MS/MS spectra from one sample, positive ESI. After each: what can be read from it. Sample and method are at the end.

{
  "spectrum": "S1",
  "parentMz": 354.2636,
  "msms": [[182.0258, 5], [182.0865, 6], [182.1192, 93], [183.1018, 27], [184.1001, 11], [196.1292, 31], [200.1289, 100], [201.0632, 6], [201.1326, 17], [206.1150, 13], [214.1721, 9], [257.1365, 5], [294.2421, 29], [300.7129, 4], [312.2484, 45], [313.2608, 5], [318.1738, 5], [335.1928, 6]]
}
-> Ion formula probably C20H36NO4+. This scan alone may not settle the call. RT 6.6 min.

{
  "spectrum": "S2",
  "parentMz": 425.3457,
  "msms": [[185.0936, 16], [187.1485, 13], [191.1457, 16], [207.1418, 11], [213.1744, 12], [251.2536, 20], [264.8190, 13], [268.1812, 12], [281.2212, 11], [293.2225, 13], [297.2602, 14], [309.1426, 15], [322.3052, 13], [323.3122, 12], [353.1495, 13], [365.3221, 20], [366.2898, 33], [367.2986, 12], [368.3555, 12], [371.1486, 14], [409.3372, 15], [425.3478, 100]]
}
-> Unassigned. RT 6.3 min.

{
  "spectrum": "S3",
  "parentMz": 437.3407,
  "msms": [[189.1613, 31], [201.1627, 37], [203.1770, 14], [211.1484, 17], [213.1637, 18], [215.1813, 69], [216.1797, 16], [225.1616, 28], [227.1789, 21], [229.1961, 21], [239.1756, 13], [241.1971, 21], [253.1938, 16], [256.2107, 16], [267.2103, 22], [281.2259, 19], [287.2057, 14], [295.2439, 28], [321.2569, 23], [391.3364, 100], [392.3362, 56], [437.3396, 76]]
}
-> The ion is C30H45O2+. This scan alone may not settle the call. RT 6.6 min.

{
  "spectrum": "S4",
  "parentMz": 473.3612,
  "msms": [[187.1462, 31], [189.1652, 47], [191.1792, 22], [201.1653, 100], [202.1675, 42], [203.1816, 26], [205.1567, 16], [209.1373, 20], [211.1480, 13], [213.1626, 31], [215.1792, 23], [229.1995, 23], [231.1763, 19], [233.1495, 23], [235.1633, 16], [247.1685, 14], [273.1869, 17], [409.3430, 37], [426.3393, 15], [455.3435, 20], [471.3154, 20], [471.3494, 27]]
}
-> Ion formula probably C30H49O4+. RT 6.4 min.

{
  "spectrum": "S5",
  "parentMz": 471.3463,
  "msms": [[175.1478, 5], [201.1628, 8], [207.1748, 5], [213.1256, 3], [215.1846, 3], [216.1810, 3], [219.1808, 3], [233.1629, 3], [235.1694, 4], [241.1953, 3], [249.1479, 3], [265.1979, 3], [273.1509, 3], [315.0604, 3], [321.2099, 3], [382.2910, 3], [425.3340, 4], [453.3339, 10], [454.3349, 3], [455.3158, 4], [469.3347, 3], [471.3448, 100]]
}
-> The ion is C30H47O4+. RT 6.4 min.

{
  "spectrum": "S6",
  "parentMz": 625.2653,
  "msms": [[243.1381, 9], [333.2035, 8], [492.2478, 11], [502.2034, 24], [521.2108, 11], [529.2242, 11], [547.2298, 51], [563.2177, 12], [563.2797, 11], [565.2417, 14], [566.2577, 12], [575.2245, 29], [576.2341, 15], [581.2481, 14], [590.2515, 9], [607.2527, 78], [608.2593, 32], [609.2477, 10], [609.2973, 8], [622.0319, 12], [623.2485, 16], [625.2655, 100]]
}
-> Ion formula probably C35H37N4O7+. RT 7.0 min.
Peak formulas, by exact mass: 625.2655 C35H37N4O7+ precursor; 609.2477 C35H35N3O7+•; 607.2527 C35H35N4O6+; 590.2515 C35H34N4O5+•; 576.2341 C34H32N4O5+•; 565.2417 C33H33N4O5+; 563.2177 C34H31N2O6+; 547.2298 C30H33N3O7+•; 529.2242 C33H29N4O3+; 333.2035 C18H27N3O3+•; 243.1381 C16H19O2+

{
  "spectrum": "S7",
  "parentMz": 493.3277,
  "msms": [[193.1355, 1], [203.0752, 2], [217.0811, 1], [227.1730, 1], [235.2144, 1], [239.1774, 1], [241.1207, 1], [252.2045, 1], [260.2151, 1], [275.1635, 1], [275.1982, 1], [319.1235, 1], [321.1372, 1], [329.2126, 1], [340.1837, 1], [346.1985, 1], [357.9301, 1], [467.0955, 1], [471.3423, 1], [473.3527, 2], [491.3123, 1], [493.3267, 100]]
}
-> Ion formula probably C30H46NaO4+. This scan alone may not settle the call. RT 6.7 min.

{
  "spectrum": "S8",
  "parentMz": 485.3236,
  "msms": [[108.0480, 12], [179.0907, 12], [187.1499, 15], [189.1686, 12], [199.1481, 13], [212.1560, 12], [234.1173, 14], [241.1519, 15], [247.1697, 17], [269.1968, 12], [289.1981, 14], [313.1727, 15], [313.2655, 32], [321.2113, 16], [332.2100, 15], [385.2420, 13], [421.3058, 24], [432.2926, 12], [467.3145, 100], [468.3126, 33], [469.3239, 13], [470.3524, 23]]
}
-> Ion formula probably C30H45O5+. This scan alone may not settle the call. Much of the strong signal is not assigned to this ion. RT 6.6 min.

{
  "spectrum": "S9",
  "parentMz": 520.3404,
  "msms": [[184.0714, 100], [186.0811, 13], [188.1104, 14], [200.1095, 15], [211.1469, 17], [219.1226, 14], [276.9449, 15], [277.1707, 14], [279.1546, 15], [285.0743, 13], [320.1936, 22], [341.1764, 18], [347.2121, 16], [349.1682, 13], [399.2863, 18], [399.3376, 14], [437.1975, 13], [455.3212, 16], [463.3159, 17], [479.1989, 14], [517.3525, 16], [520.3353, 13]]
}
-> Ion formula probably C26H51NO7P+. RT 6.4 min.

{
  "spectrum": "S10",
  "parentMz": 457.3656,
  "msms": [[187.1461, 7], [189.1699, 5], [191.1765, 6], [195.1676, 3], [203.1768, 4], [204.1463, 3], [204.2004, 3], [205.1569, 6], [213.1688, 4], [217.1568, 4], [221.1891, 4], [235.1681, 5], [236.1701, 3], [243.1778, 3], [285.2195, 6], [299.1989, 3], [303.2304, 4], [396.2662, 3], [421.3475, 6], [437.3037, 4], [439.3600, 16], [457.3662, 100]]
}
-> Ion formula probably C30H49O3+. RT 6.8 min.

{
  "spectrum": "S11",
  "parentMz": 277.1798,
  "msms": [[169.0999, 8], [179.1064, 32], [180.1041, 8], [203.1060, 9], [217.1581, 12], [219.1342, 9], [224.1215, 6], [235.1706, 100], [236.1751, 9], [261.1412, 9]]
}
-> Ion formula probably C17H25O3+. This scan alone may not settle the call. RT 6.8 min.

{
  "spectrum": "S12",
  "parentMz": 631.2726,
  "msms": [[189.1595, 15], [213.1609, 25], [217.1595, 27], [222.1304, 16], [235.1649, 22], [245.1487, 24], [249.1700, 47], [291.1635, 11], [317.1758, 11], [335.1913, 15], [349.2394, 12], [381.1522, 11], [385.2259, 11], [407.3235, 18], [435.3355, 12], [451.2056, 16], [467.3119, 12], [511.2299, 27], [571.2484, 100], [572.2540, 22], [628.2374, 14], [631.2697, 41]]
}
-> Ion formula probably C31H44NaO12+. This scan alone may not settle the call. RT 6.5 min.

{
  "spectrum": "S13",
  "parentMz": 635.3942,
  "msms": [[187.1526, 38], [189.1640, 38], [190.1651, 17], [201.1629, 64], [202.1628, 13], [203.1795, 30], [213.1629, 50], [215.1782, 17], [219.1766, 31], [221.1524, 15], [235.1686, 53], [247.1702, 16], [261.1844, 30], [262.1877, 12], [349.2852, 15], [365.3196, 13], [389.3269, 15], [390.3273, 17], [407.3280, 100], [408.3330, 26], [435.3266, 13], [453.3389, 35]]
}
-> Ion formula probably C39H55O7+. RT 6.5 min.
Possible structures for C39H54O7 [M+H]+ (probability): 0.06 3-O-Coumaroylasiatic acid, CC1CCC2(C(=O)O)CCC3(C)C(=CCC4C5(C)CC(O)C(OC(=O)C=Cc6ccc(O)cc6)C(C)(CO)C5CCC43C)C2C1C; 0.04 3-O-Coumaroylarjunolic acid, CC1(C)CCC2(C(=O)O)CCC3(C)C(=CCC4C5(C)CC(O)C(OC(=O)C=Cc6ccc(O)cc6)C(C)(CO)C5CCC43C)C2C1; 0.90 other
Peak formulas, by exact mass: 435.3266 C30H43O2+; 390.3273 C29H42+•; 389.3269 C22H45O5+; 365.3196 C27H41+; 261.1844 C17H25O2+; 247.1702 C16H23O2+; 235.1686 C15H23O2+; 221.1524 C14H21O2+; 213.1629 C16H21+; 203.1795 C15H23+; 201.1629 C15H21+; 189.1640 C14H21+

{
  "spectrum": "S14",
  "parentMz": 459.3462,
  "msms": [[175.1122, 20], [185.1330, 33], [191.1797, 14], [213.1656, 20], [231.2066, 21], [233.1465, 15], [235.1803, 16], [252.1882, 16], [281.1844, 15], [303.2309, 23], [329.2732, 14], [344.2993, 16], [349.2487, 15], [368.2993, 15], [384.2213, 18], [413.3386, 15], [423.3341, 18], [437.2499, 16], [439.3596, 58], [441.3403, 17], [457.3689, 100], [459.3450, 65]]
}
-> Ion formula probably C29H47O4+. Much of the strong signal is not assigned to this ion. RT 6.9 min.

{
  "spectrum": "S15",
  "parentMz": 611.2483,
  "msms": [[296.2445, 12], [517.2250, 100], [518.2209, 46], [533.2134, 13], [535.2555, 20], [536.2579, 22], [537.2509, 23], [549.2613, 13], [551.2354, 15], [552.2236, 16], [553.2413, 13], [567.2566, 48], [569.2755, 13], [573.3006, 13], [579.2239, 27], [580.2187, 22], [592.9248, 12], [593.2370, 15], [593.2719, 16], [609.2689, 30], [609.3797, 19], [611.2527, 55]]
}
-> Ion formula probably C34H35N4O7+. RT 7.0 min.

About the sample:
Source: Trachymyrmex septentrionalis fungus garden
MS platform: maXis
Sample metadata: extract: dichloromethane/methanol; material: fungus garden; method: C18 reversed phase, ESI, maXis Q-TOF
Title: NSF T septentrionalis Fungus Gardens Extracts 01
